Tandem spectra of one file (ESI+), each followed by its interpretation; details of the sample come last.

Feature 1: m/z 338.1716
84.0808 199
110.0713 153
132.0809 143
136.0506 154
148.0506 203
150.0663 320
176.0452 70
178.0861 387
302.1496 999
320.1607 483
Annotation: Ion formula C16H24N3O5+; adduct and structure open. A better scan would help confirm this. Observed at 2.6 min.
Peak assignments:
  m/z 320.1607 C16H22N3O4+ (loss of H2O)
  m/z 302.1496 C16H20N3O3+ (loss of 2 H2O)
  m/z 178.0861 C10H12NO2+
  m/z 176.0452 C8H6N3O2+
  m/z 150.0663 C7H8N3O+
  m/z 148.0506 C7H6N3O+
  m/z 136.0506 C6H6N3O+
  m/z 132.0809 C9H10N+
  m/z 110.0713 C5H8N3+
  m/z 84.0808 C5H10N+

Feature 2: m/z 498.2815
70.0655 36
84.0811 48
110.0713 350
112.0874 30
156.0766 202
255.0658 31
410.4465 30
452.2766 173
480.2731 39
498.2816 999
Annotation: Ion formula probably C24H40N3O8+. A better scan would help confirm this. Observed at 2.6 min.
Peak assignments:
  m/z 498.2816 C24H40N3O8+ (precursor)
  m/z 452.2766 C23H38N3O6+ (loss of CH2O2)
  m/z 255.0658 C15H11O4+
  m/z 156.0766 C6H10N3O2+
  m/z 112.0874 C5H10N3+
  m/z 110.0713 C5H8N3+
  m/z 84.0811 C5H10N+
  m/z 70.0655 C4H8N+

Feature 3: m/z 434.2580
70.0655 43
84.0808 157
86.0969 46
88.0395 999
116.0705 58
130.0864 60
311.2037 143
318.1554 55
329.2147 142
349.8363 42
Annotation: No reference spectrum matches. Ranked ion formulas (unconfirmed): C21H40NO6S+ 0.12. By mass alone: 130.0864 C6H12NO2+, 116.0705 C5H10NO2+, 88.0395 C3H6NO2+, 84.0808 C5H10N+. Possible markers: 84.0808 (lysine or pipecolate immonium). Observed at 2.6 min.

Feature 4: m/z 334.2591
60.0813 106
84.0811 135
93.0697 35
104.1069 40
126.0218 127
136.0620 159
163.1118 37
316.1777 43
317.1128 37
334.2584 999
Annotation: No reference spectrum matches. No confident formula. By mass alone: 136.0620 C5H6N5+, 104.1069 C5H14NO+, 93.0697 C7H9+, 84.0811 C5H10N+, 60.0813 C3H10N+. Possible markers: 136.0620 (protonated adenine), 104.1069 (choline), 84.0811 (lysine or pipecolate immonium). Observed at 2.6 min.

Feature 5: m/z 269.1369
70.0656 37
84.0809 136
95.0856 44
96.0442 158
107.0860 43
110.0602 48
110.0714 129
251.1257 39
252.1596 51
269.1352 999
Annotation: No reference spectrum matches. No confident formula. Precursor loses H2O to 251.1257. By mass alone: 110.0714 C5H8N3+, 110.0602 C6H8NO+, 107.0860 C8H11+, 96.0442 C5H6NO+, 95.0856 C7H11+, 84.0809 C5H10N+, 70.0656 C4H8N+. Possible markers: 110.0714 (histidine immonium), 84.0809 (lysine or pipecolate immonium), 70.0656 (proline immonium). Observed at 2.6 min.

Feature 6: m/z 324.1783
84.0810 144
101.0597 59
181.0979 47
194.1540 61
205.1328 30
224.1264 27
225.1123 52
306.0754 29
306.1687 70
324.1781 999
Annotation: Ion formula probably C15H27NNaO5+. A better scan would help confirm this. Observed at 2.6 min.
Peak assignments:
  m/z 324.1781 C15H27NNaO5+ (precursor)
  m/z 306.1687 C15H25NNaO4+ (loss of H2O)
  m/z 225.1123 C12H17O4+ (loss of C3H10NNaO)
  m/z 224.1264 C10H19NNaO3+
  m/z 194.1540 C12H20NO+
  m/z 101.0597 C5H9O2+
  m/z 84.0810 C5H10N+

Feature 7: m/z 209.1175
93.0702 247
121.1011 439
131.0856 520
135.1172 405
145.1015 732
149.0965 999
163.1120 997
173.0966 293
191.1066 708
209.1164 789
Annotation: Tentatively 12-hydroxyjasmonic acid, O=C(O)CC1CCC(=O)C1CC=CCCO or a related isomer (C12H18O4, [M+H-H2O]+). Observed at 2.7 min.
Peak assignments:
  m/z 209.1164 C12H17O3+ (precursor)
  m/z 191.1066 C12H15O2+ (loss of H2O)
  m/z 173.0966 C12H13O+ (loss of 2 H2O)
  m/z 163.1120 C11H15O+ (loss of CH2O2)
  m/z 149.0965 C10H13O+ (loss of C2H4O2)
  m/z 145.1015 C11H13+ (loss of CH2O2 + H2O)
  m/z 135.1172 C10H15+ (loss of C2H2O3)
  m/z 131.0856 C10H11+ (loss of C2H6O3)
  m/z 121.1011 C9H13+ (loss of C3H4O3)
  m/z 93.0702 C7H9+
Ranked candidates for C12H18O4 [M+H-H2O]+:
  0.22 12-hydroxyjasmonic acid, O=C(O)CC1CCC(=O)C1CC=CCCO
  0.06 4'-hydroxyjasmonic acid, CC(O)C=CCC1C(=O)CCC1CC(=O)O
  0.72 something else

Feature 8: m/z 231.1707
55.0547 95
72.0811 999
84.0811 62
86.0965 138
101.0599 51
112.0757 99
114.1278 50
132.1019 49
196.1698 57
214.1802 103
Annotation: Likely formula C11H22N2O3 ([M+H]+, ion C11H23N2O3+). Observed at 2.7 min.
Peak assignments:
  m/z 132.1019 C6H14NO2+ (loss of C5H9NO)
  m/z 114.1278 C7H16N+
  m/z 112.0757 C6H10NO+
  m/z 101.0599 C5H9O2+
  m/z 86.0965 C5H12N+
  m/z 84.0811 C5H10N+
  m/z 72.0811 C4H10N+
  m/z 55.0547 C4H7+
Ranked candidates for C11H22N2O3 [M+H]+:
  0.12 Valylleucine, CC(C)CC(NC(=O)C(N)C(C)C)C(=O)O
  0.07 ValylIsoleucine, CCC(C)C(NC(=O)C(N)C(C)C)C(=O)O
  0.81 something else

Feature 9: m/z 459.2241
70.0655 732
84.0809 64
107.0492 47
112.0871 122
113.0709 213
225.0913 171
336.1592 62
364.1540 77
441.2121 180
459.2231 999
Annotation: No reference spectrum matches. Ranked ion formulas (unconfirmed): C23H31N4O6+ 0.73. If right, neutral C23H30N4O6, [M+H]+. Under C23H31N4O6+: fragments: 441.2121 C23H29N4O5+, 364.1540 C22H22NO4+, 336.1592 C21H22NO3+, 225.0913 C15H13O2+, 113.0709 C5H9N2O+, 112.0871 C5H10N3+, 107.0492 C7H7O+, 84.0809 C5H10N+, 70.0655 C4H8N+. Observed at 2.7 min.

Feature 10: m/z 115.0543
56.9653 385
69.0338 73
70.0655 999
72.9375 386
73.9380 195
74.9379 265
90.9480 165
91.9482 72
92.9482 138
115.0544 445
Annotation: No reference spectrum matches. No confident formula. Observed at 2.7 min.

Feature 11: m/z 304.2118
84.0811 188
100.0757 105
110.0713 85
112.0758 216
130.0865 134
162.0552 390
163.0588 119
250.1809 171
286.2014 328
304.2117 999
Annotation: Likely formula C15H29NO5 ([M+H]+, ion C15H30NO5+). Observed at 2.7 min.
Peak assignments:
  m/z 304.2117 C15H30NO5+ (precursor)
  m/z 286.2014 C15H28NO4+ (loss of H2O)
  m/z 250.1809 C15H24NO2+ (loss of 3 H2O)
  m/z 130.0865 C6H12NO2+
  m/z 112.0758 C6H10NO+
  m/z 100.0757 C5H10NO+
  m/z 84.0811 C5H10N+

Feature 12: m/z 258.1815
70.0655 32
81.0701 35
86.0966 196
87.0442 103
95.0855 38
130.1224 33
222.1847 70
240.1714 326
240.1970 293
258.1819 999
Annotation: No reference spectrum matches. No confident formula. Precursor loses H2O to 240.1714. By mass alone: 130.1224 C7H16NO+, 95.0855 C7H11+, 87.0442 C4H7O2+, 86.0966 C5H12N+, 81.0701 C6H9+, 70.0655 C4H8N+. Possible markers: 86.0966 (leucine or isoleucine immonium). Observed at 2.7 min.

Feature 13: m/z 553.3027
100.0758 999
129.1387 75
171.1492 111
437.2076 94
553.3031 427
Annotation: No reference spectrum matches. No confident formula. By mass alone: 171.1492 C9H19N2O+, 129.1387 C7H17N2+, 100.0758 C5H10NO+. Observed at 2.7 min.

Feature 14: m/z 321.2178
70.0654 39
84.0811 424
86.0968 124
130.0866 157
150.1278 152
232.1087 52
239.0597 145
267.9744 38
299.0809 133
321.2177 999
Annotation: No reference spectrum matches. Ranked ion formulas (unconfirmed): C18H29N2O3+ 0.47. By mass alone: 150.1278 C10H16N+, 130.0866 C6H12NO2+, 86.0968 C5H12N+, 84.0811 C5H10N+, 70.0654 C4H8N+. Possible markers: 86.0968 (leucine or isoleucine immonium), 84.0811 (lysine or pipecolate immonium). Observed at 2.7 min.

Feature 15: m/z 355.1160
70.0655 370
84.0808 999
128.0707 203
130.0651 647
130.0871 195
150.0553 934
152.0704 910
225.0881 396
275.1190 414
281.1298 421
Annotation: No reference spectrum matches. No confident formula. By mass alone: 130.0651 C9H8N+, 128.0707 C6H10NO2+, 84.0808 C5H10N+, 70.0655 C4H8N+. Possible markers: 130.0651 (indole methylene), 84.0808 (lysine or pipecolate immonium), 70.0655 (proline immonium). Observed at 2.7 min.

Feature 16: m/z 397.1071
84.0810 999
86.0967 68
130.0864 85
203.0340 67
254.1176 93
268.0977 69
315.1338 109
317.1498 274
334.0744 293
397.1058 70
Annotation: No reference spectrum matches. No confident formula. Precursor loses SO3 to 317.1498. By mass alone: 130.0864 C6H12NO2+, 86.0967 C5H12N+, 84.0810 C5H10N+. Possible markers: 84.0810 (lysine or pipecolate immonium). Observed at 2.8 min.

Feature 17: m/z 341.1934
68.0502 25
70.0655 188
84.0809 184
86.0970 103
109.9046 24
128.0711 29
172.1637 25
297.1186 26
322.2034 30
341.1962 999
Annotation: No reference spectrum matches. No confident formula. By mass alone: 128.0711 C6H10NO2+, 86.0970 C5H12N+, 84.0809 C5H10N+, 70.0655 C4H8N+, 68.0502 C4H6N+. Possible markers: 86.0970 (leucine or isoleucine immonium), 84.0809 (lysine or pipecolate immonium), 70.0655 (proline immonium). Observed at 2.8 min.

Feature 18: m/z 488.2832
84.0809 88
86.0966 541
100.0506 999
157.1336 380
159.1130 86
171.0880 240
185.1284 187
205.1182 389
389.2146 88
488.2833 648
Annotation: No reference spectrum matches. No confident formula. By mass alone: 159.1130 C7H15N2O2+, 157.1336 C8H17N2O+, 100.0506 C3H6N3O+, 86.0966 C5H12N+, 84.0809 C5H10N+. Possible markers: 86.0966 (leucine or isoleucine immonium). Observed at 2.8 min.

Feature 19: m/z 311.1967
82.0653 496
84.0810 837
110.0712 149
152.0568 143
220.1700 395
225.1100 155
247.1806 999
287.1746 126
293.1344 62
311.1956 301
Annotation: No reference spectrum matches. Ranked ion formulas (unconfirmed): C16H27N2O4+ 0.81. If right, neutral C16H26N2O4, [M+H]+. Under C16H27N2O4+: main product ions: 247.1806 C15H23N2O+, 220.1700 C14H22NO+, 84.0810 C5H10N+, 82.0653 C5H8N+. Precursor loses CH2O2 + H2O to 247.1806. Observed at 2.8 min.

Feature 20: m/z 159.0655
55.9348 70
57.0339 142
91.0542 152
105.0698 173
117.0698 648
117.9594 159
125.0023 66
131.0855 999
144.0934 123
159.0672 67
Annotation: Ion formula probably C7H11O4+. A better scan would help confirm this. Observed at 2.8 min.

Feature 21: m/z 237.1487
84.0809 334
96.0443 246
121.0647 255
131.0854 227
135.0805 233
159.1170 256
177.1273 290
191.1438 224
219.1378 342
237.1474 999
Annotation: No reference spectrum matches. No confident formula. Precursor loses H2O to 219.1378, CH2O2 to 191.1438, C2H4O2 to 177.1273. By mass alone: 159.1170 C12H15+, 135.0805 C9H11O+, 131.0854 C10H11+, 121.0647 C8H9O+, 84.0809 C5H10N+. Possible markers: 84.0809 (lysine or pipecolate immonium). Observed at 2.8 min.

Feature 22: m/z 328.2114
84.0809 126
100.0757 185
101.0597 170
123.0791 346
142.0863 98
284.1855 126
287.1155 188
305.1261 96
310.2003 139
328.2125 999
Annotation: Ion formula C17H30NO5+; adduct and structure open. Observed at 2.8 min.
Peak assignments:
  m/z 328.2125 C17H30NO5+ (precursor)
  m/z 310.2003 C17H28NO4+ (loss of H2O)
  m/z 284.1855 C15H26NO4+ (loss of C2H4O)
  m/z 142.0863 C7H12NO2+
  m/z 101.0597 C5H9O2+
  m/z 100.0757 C5H10NO+
  m/z 84.0809 C5H10N+

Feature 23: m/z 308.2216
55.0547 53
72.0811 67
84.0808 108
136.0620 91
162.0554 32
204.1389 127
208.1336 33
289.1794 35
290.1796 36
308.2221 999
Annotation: Ion formula C18H30NO3+; adduct and structure open. A better scan would help confirm this. Observed at 2.8 min.
Peak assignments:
  m/z 308.2221 C18H30NO3+ (precursor)
  m/z 208.1336 C12H18NO2+
  m/z 204.1389 C13H18NO+
  m/z 162.0554 C9H8NO2+
  m/z 84.0808 C5H10N+
  m/z 72.0811 C4H10N+
  m/z 55.0547 C4H7+
Ranked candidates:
  0.30 Bisoprolol, CC(C)NCC(O)COc1ccc(COCCOC(C)C)cc1 as [M+H-H2O]+
  0.19 CCC(=O)CCC=CCCC=CC=CC(=O)NCC(C)(C)O as [M+H]+
  0.05 Viriditin, CCCCC(O)C=C(C)C=CC=CC(=O)N1CCCC1CO as [M+H]+
  0.46 something else

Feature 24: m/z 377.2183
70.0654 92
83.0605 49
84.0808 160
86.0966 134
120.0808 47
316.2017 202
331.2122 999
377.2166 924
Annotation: Ion formula probably C19H29N4O4+. Another ion of the same compound would help confirm this. Observed at 2.8 min.
Peak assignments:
  m/z 377.2166 C19H29N4O4+ (precursor)
  m/z 331.2122 C18H27N4O2+ (loss of CH2O2)
  m/z 316.2017 C18H26N3O2+ (loss of CH3NO2)
  m/z 120.0808 C8H10N+
  m/z 86.0966 C5H12N+
  m/z 84.0808 C5H10N+
  m/z 83.0605 C4H7N2+
  m/z 70.0654 C4H8N+

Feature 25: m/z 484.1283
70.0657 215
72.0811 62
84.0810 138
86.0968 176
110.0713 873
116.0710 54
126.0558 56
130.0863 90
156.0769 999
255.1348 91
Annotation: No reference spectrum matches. Ranked ion formulas (unconfirmed): C16H23N5NaO11+ 0.13; C22H22N5O6S+ 0.08. By mass alone: 156.0769 C6H10N3O2+, 130.0863 C6H12NO2+, 116.0710 C5H10NO2+, 110.0713 C5H8N3+, 86.0968 C5H12N+, 84.0810 C5H10N+, 72.0811 C4H10N+, 70.0657 C4H8N+. Possible markers: 110.0713 (histidine immonium), 86.0968 (leucine or isoleucine immonium), 70.0657 (proline immonium). Observed at 2.8 min.

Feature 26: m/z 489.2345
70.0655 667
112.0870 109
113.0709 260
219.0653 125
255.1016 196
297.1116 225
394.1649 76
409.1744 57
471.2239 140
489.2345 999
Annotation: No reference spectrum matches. Ranked ion formulas (unconfirmed): C24H33N4O7+ 0.56. If right, neutral C24H32N4O7, [M+H]+. Under C24H33N4O7+: peaks explained: 471.2239 C24H31N4O6+, 409.1744 C23H25N2O5+, 394.1649 C23H24NO5+, 297.1116 C18H17O4+, 255.1016 C16H15O3+, 219.0653 C12H11O4+, 113.0709 C5H9N2O+, 112.0870 C5H10N3+, 70.0655 C4H8N+. Precursor loses H2O to 471.2239. Observed at 2.8 min.

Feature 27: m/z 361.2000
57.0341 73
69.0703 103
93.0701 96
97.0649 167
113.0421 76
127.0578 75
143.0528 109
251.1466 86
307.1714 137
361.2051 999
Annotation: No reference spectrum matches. No confident formula. By mass alone: 97.0649 C6H9O+, 93.0701 C7H9+, 69.0703 C5H9+, 57.0341 C3H5O+. Observed at 2.8 min.

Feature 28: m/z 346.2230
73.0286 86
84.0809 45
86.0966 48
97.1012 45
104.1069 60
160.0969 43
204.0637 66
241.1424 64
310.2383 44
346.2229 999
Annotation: Ion formula probably C17H32NO6+. A better scan would help confirm this. Observed at 2.8 min.
Peak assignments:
  m/z 346.2229 C17H32NO6+ (precursor)
  m/z 160.0969 C7H14NO3+
  m/z 104.1069 C5H14NO+
  m/z 97.1012 C7H13+
  m/z 86.0966 C5H12N+
  m/z 84.0809 C5H10N+
  m/z 73.0286 C3H5O2+

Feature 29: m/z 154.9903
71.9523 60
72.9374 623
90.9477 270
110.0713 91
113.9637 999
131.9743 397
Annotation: Likely inorganic or metal-containing ion. Observed at 2.8 min.

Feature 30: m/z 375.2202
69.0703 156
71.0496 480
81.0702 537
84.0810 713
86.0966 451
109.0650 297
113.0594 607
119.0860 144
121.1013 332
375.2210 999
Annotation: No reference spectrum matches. No confident formula. By mass alone: 121.1013 C9H13+, 119.0860 C9H11+, 109.0650 C7H9O+, 86.0966 C5H12N+, 84.0810 C5H10N+, 81.0702 C6H9+, 71.0496 C4H7O+, 69.0703 C5H9+. Possible markers: 86.0966 (leucine or isoleucine immonium), 84.0810 (lysine or pipecolate immonium). Observed at 2.8 min.

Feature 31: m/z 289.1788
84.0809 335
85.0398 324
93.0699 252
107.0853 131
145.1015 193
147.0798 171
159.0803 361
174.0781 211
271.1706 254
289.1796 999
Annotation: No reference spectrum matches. No confident formula. By mass alone: 145.1015 C11H13+, 107.0853 C8H11+, 93.0699 C7H9+, 85.0398 C3H5N2O+, 84.0809 C5H10N+. Possible markers: 84.0809 (lysine or pipecolate immonium). Observed at 2.9 min.

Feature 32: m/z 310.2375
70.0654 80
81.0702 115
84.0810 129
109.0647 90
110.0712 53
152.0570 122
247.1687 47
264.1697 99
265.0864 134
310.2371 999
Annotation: Ion formula probably C18H32NO3+. Observed at 2.9 min.
Peak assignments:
  m/z 310.2371 C18H32NO3+ (precursor)
  m/z 247.1687 C16H23O2+ (loss of C2H9NO)
  m/z 109.0647 C7H9O+
  m/z 84.0810 C5H10N+
  m/z 81.0702 C6H9+
  m/z 70.0654 C4H8N+

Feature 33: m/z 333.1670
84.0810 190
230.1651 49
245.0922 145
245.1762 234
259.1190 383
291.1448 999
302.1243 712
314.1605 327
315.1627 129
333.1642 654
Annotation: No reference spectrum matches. No confident formula. Precursor loses CH5N to 302.1243. By mass alone: 84.0810 C5H10N+. Possible markers: 84.0810 (lysine or pipecolate immonium). Observed at 2.9 min.

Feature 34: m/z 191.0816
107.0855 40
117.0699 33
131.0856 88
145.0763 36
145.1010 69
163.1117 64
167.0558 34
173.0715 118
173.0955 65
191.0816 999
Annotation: Ion formula C10H11N2O2+; adduct and structure open. May be an in-source fragment. Observed at 2.9 min.

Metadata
Source: Mus musculus
Mass spectrometer: Q Exactive
Study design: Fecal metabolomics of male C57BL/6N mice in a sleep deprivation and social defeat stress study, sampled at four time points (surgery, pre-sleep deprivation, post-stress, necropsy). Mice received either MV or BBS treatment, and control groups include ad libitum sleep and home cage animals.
Time: post stress
Extract: methanol-water (1:1)
Sleep: ad libitum
Treatment: MV
Material: stool
Strain: C57BL/6N
Method: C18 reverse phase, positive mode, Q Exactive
Latitude and longitude as deposited: 42.06 N, 87.67 W
Dataset: ONR Primary - Stool
Keywords: sleep, GNPS, ONR, Stool, Metabolomics
